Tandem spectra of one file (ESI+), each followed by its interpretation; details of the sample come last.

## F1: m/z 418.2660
(418.266, 15) <C17H40NO10+ precursor>
(402.243, 12)
(401.238, 100) <C17H37O10+>
(195.123, 7) <C8H19O5+>
(189.111, 4) <C9H17O4+>
(133.085, 5) <C6H13O3+>
Result: Ion C17H40NO10+, likely [M+NH4]+ of C17H36O10; structure open. Class: Glycerolipids. Estimated probability 0.85. Observed at 141 s.
Structure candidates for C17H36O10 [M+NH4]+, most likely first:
- OCCOCCOCCOCCOCC(O)COCCOCCOCCO (in silico): 0.06
- OCCOCCOCCOCCOCCOCC(O)COCCOCCO (in silico): 0.05
- other: 0.89

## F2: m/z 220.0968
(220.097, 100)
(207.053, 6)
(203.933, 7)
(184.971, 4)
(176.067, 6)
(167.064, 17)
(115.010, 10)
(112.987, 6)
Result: Tentative composition C12H14NO3+. A better scan would help confirm this. Observed at 143 s.

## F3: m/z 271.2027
(271.201, 100) <C14H27N2O3+ precursor>
(255.177, 8)
(254.176, 13) <C14H24NO3+>
(254.051, 2)
(252.965, 3)
(251.198, 2)
(234.946, 3)
(158.118, 8) <C8H16NO2+>
(157.081, 2)
(140.110, 9)
(132.102, 8) <C6H14NO2+>
(113.118, 2)
(112.112, 15) <C7H14N+>
(107.049, 2) <C7H7O+>
(95.082, 2)
(93.067, 2) <C2H9N2O2+>
(87.096, 2)
(86.097, 24) <C5H12N+>
Result: Ion C14H27N2O3+, likely [M+H]+ of C14H26N2O3; structure open. Class: Carboxylic acids and derivatives. A better scan would help confirm this. Estimated probability 0.92. Observed at 143 s.

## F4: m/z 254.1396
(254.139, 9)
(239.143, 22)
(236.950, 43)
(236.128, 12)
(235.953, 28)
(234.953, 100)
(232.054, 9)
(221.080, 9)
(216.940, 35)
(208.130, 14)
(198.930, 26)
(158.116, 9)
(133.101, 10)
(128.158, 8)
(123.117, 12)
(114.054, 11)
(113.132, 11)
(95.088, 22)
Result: Tentative composition C13H20NO4+. A better scan would help confirm this. Some main peaks are unassigned, so the spectrum may be mixed. Observed at 143 s.

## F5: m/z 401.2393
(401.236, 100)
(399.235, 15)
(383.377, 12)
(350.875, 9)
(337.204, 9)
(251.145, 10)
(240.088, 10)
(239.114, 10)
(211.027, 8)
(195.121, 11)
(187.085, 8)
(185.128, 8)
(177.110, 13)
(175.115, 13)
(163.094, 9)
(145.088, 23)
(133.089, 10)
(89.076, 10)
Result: Tentative composition C17H37O10+. A better scan would help confirm this. Observed at 144 s.

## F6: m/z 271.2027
(271.202, 100) <C14H27N2O3+ precursor>
(254.170, 1)
(254.144, 1)
(253.174, 1)
(236.167, 1) <C14H22NO2+>
(234.959, 4)
(233.187, 1) <C11H25N2O3+>
(221.127, 2)
(211.079, 1)
(205.086, 2)
(165.086, 1)
(158.119, 10) <C8H16NO2+>
(114.094, 2)
(107.073, 1)
(96.088, 2)
(95.085, 2) <C7H11+>
(87.107, 1)
(86.097, 21) <C5H12N+>
Result: Tentative composition C14H27N2O3+. Estimated probability 0.51. Observed at 147 s.
Structure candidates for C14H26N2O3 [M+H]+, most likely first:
- CCC(C)C(N)C(=O)NCC1CCC(C(=O)O)CC1: 0.44
- other: 0.56

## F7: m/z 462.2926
(462.293, 11) <C19H44NO11+ precursor>
(459.542, 9)
(446.871, 11)
(446.269, 32)
(445.265, 100) <C19H41O11+>
(428.851, 10)
(366.868, 10)
(364.700, 9)
(319.012, 9)
(291.871, 9)
(260.112, 7)
(256.936, 11)
(253.154, 7)
(229.034, 7)
(216.147, 10)
(211.106, 8)
(133.013, 7) <C4H5O5+>
(86.096, 12)
Result: Ion C19H44NO11+, likely [M+NH4]+ of C19H40O11; structure open. A better scan would help confirm this. Estimated probability 0.91. Observed at 151 s.

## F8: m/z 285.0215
(285.021, 100) <C10H10ClN4O2S+ precursor>
(276.949, 4)
(254.175, 5)
(209.046, 7) <C10H10ClN2O+>
(165.155, 4)
(158.014, 5)
(157.179, 5)
(156.012, 100) <C6H6NO2S+>
(137.139, 6)
(130.020, 5)
(111.044, 6)
(108.042, 9)
(92.052, 5)
Result: [M+H]+ of C10H9ClN4O2S; probably Sulfaclozine, Nc1ccc(S(=O)(=O)Nc2cncc(Cl)n2)cc1 or a near isomer. Class: Benzene and substituted derivatives. Estimated probability 0.88. Observed at 165 s.
Structure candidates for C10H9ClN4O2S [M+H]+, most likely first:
- Sulfachloropyridazine, Nc1ccc(S(=O)(=O)Nc2ccc(Cl)nn2)cc1: 0.30
- Sulfaclozine, Nc1ccc(S(=O)(=O)Nc2cncc(Cl)n2)cc1: 0.30
- sulfachlorpyrazine, Nc1ccc(S(=O)(=O)Nc2cnc(Cl)cn2)cc1: 0.04
- other: 0.36

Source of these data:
Organism: Homo sapiens
Acquired on: maXis
Sample metadata: extract: ethanol-water 1:1; clinical group: healthy; material: facial skin swab; method: C18 reverse phase, ESI positive, maXis
Project: Shiseido skin samples
